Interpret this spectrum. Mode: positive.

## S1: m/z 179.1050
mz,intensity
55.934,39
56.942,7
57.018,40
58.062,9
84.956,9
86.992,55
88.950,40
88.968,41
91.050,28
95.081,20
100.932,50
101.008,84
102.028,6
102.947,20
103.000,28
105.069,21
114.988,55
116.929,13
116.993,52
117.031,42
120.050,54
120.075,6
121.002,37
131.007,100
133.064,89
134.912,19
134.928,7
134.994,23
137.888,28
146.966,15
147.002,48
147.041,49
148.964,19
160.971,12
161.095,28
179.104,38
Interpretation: Neutral losses: H2O to 161.095, C2H6O to 133.064. Eluted at 700 s.

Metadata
Instrument: 6545 Q-TOF LC/MS
Run details: run type: blank
Dataset: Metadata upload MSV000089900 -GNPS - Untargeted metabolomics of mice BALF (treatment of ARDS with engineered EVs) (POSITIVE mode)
Keywords: BALF, Mouse, ARDS, Extracellular vesicles
